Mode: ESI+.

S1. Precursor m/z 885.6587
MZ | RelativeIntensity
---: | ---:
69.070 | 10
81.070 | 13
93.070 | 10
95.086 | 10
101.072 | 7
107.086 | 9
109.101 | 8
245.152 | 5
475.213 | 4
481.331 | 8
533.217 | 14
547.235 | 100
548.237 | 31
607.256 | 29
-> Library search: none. No confident formula. Small ions: 107.086 C8H11+, 95.086 C7H11+, 93.070 C7H9+, 81.070 C6H9+, 69.070 C5H9+. RT 8.9 min.

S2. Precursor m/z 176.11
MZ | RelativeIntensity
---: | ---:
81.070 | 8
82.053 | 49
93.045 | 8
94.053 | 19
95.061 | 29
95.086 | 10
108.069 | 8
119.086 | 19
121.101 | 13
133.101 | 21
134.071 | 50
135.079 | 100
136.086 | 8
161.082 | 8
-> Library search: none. No confident formula. RT 8.9 min.

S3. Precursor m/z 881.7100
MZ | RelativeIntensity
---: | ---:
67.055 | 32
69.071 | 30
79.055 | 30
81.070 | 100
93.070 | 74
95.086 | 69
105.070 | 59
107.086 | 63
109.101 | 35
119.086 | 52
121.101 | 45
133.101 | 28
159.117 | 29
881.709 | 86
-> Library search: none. No confident formula. Small ions: 107.086 C8H11+, 105.070 C8H9+, 95.086 C7H11+, 93.070 C7H9+, 81.070 C6H9+. RT 8.8 min.

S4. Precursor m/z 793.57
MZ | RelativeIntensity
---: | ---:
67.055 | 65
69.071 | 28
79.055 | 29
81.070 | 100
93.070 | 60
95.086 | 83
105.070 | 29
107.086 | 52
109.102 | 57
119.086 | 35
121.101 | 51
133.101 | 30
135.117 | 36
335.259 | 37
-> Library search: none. No confident formula. Small ions: 109.102 C8H13+, 107.086 C8H11+, 95.086 C7H11+, 93.070 C7H9+, 81.070 C6H9+. RT 8.7 min.

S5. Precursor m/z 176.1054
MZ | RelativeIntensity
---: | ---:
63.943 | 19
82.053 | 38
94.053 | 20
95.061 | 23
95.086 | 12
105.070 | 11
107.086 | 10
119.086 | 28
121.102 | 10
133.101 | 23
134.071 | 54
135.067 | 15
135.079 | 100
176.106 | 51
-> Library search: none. No confident formula. Small ions: 135.067 C6H7N4+, 134.071 C7H8N3+, 119.086 C9H11+, 107.086 C8H11+, 95.086 C7H11+. RT 8.8 min.

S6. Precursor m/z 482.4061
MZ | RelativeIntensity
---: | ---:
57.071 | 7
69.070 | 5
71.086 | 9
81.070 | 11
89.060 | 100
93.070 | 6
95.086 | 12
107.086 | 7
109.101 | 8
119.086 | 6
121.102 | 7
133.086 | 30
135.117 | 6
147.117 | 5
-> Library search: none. No confident formula. Small ions: 109.101 C8H13+, 107.086 C8H11+, 95.086 C7H11+, 89.060 C4H9O2+, 81.070 C6H9+. RT 8.9 min.

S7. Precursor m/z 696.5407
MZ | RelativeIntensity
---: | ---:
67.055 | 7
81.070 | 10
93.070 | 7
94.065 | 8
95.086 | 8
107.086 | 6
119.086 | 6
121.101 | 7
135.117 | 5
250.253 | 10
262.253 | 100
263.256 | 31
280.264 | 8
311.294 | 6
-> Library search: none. No confident formula. Small ions: 95.086 C7H11+, 94.065 C6H8N+, 93.070 C7H9+, 81.070 C6H9+, 67.055 C5H7+. RT 8.9 min.

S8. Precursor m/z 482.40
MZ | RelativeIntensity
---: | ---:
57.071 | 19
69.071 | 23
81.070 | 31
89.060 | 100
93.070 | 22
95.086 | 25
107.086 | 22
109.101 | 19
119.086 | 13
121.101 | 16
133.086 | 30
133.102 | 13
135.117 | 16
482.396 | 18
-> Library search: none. No confident formula. Small ions: 107.086 C8H11+, 95.086 C7H11+, 93.070 C7H9+, 89.060 C4H9O2+, 81.070 C6H9+. RT 8.9 min.

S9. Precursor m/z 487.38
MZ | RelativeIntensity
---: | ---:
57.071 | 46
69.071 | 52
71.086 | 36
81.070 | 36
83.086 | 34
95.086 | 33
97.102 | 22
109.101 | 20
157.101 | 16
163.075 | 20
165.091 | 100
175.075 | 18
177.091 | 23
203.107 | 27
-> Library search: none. No confident formula. Small ions: 97.102 C7H13+, 95.086 C7H11+, 83.086 C6H11+, 81.070 C6H9+, 69.071 C5H9+. RT 9.0 min.

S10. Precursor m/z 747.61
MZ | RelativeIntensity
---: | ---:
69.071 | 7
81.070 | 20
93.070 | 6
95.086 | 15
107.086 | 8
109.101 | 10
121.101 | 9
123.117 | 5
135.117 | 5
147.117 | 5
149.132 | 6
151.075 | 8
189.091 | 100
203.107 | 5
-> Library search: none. No confident formula. Small ions: 109.101 C8H13+, 107.086 C8H11+, 95.086 C7H11+, 81.070 C6H9+, 69.071 C5H9+. RT 9.0 min.

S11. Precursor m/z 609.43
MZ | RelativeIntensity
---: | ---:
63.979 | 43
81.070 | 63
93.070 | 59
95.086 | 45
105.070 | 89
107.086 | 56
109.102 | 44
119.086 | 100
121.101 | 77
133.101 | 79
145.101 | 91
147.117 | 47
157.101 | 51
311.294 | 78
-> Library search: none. No confident formula. Small ions: 145.101 C11H13+, 119.086 C9H11+, 105.070 C8H9+, 93.070 C7H9+, 81.070 C6H9+. RT 8.8 min.

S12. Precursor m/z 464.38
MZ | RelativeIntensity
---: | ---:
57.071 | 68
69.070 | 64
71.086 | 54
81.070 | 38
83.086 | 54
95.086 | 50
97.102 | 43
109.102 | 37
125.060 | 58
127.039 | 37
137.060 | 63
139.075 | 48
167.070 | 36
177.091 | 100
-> Tentative composition C29H51O4+. The selected precursor is its M+1 isotope peak. Confidence 0.79. RT 8.8 min.

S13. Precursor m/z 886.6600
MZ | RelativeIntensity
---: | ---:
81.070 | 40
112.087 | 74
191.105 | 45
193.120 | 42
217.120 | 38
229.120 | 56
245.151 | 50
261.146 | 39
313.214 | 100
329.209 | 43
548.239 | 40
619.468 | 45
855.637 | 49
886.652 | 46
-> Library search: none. No confident formula. Small ions: 112.087 C5H10N3+, 81.070 C6H9+. RT 8.7 min.

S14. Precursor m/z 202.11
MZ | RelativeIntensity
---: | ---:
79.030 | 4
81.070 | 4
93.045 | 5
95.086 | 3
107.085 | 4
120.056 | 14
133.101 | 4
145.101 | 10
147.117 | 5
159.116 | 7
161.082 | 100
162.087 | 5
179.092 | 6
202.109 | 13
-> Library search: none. No confident formula. Small ions: 145.101 C11H13+, 120.056 C6H6N3+. RT 8.8 min.

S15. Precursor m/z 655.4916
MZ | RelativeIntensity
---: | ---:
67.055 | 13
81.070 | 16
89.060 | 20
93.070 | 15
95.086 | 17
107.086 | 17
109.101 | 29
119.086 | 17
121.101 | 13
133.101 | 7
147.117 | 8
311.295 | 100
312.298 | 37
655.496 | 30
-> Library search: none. No confident formula. Small ions: 119.086 C9H11+, 109.101 C8H13+, 107.086 C8H11+, 95.086 C7H11+, 89.060 C4H9O2+. RT 8.8 min.

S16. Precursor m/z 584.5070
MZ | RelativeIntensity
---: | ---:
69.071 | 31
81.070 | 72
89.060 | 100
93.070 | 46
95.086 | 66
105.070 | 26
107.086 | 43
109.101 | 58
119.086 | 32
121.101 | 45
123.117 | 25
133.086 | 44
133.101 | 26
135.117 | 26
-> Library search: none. No confident formula. Small ions: 109.101 C8H13+, 95.086 C7H11+, 93.070 C7H9+, 89.060 C4H9O2+, 81.070 C6H9+. RT 8.9 min.

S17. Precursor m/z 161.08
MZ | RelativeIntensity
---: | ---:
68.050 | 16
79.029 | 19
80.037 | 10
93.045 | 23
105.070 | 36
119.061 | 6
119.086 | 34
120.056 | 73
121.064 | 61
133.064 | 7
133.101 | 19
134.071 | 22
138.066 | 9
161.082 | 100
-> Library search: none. No confident formula. Small ions: 93.045 C5H5N2+, 79.029 C4H3N2+, 68.050 C4H6N+. RT 8.8 min.

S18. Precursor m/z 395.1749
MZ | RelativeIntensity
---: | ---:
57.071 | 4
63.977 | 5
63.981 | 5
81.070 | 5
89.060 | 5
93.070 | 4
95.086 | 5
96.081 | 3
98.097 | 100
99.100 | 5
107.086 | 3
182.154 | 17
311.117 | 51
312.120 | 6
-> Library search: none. No confident formula. Small ions: 98.097 C6H12N+, 95.086 C7H11+, 89.060 C4H9O2+, 81.070 C6H9+. RT 8.9 min.

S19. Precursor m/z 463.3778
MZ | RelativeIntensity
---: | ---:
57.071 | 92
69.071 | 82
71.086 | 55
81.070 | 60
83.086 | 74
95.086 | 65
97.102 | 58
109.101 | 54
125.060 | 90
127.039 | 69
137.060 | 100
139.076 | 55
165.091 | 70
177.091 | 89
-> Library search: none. No confident formula. Small ions: 127.039 C6H7O3+, 125.060 C7H9O2+, 95.086 C7H11+, 83.086 C6H11+, 69.071 C5H9+. RT 8.8 min.

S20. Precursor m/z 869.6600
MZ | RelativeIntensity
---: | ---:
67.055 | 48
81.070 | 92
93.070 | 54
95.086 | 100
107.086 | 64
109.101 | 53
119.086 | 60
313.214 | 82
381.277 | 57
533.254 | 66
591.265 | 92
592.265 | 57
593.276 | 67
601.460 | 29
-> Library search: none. No confident formula. Small ions: 119.086 C9H11+, 107.086 C8H11+, 95.086 C7H11+, 93.070 C7H9+, 81.070 C6H9+. RT 8.8 min.

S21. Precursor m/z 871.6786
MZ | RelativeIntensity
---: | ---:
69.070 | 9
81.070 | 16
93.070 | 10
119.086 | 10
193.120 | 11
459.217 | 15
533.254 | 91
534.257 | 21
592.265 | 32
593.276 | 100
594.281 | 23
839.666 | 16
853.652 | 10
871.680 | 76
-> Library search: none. No confident formula. Small ions: 119.086 C9H11+, 93.070 C7H9+, 81.070 C6H9+, 69.070 C5H9+. RT 8.8 min.

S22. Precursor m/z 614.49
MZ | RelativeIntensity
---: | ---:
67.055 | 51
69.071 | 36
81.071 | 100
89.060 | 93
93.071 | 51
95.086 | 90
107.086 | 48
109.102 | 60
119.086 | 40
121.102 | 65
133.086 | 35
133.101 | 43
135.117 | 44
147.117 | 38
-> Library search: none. No confident formula. Small ions: 109.102 C8H13+, 107.086 C8H11+, 95.086 C7H11+, 93.071 C7H9+, 89.060 C4H9O2+. RT 8.7 min.

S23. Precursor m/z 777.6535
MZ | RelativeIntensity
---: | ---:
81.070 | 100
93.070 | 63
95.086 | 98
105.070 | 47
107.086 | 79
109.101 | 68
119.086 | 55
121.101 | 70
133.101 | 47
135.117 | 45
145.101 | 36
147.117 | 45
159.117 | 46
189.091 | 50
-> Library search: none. No confident formula. Small ions: 109.101 C8H13+, 107.086 C8H11+, 95.086 C7H11+, 93.070 C7H9+, 81.070 C6H9+. RT 9.0 min.

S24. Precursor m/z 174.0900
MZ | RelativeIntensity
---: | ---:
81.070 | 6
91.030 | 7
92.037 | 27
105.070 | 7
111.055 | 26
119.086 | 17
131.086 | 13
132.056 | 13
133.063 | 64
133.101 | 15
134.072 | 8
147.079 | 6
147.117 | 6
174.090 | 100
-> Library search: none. No confident formula. Small ions: 132.056 C7H6N3+, 131.086 C10H11+, 119.086 C9H11+, 105.070 C8H9+, 81.070 C6H9+. RT 8.9 min.

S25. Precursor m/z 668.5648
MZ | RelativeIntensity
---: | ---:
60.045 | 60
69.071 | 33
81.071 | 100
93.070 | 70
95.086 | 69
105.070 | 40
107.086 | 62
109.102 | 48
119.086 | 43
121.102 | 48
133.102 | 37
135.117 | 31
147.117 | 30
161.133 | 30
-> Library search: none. No confident formula. Small ions: 119.086 C9H11+, 109.102 C8H13+, 107.086 C8H11+, 95.086 C7H11+, 93.070 C7H9+. RT 8.7 min.

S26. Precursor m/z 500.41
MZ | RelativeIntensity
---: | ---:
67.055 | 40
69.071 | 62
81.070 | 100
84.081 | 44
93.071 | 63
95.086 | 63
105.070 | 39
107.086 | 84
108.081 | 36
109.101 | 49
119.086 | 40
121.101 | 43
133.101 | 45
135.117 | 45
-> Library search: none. No confident formula. Small ions: 109.101 C8H13+, 107.086 C8H11+, 95.086 C7H11+, 93.071 C7H9+, 81.070 C6H9+. RT 8.9 min.

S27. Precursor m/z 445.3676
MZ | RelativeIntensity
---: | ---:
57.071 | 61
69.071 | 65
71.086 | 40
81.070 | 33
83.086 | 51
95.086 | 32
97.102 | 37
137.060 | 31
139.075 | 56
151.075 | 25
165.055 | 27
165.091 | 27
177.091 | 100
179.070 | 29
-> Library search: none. No confident formula. Small ions: 97.102 C7H13+, 95.086 C7H11+, 83.086 C6H11+, 81.070 C6H9+, 71.086 C5H11+. RT 8.9 min.

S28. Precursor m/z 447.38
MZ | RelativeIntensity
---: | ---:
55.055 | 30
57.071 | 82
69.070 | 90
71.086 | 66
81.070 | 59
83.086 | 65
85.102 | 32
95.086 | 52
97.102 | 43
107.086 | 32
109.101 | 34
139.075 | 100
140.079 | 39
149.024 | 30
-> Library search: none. No confident formula. Small ions: 95.086 C7H11+, 83.086 C6H11+, 81.070 C6H9+, 71.086 C5H11+, 69.070 C5H9+. RT 8.9 min.

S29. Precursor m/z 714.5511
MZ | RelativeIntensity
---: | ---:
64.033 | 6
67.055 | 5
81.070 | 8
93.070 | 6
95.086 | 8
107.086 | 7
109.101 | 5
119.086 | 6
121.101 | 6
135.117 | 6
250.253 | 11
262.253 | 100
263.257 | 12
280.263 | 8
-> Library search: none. No confident formula. Small ions: 119.086 C9H11+, 107.086 C8H11+, 95.086 C7H11+, 93.070 C7H9+, 81.070 C6H9+. RT 8.9 min.

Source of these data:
Source: Euphorbiaceae
MS platform: Q-Exactive Plus
Preparation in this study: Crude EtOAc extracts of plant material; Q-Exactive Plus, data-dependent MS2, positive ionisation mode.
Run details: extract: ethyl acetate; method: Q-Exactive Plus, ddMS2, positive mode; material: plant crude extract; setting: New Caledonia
Title: New Caledonian Euphorbiaceae part1
Tags: euphorbiaceae, new-caledonia
Accession: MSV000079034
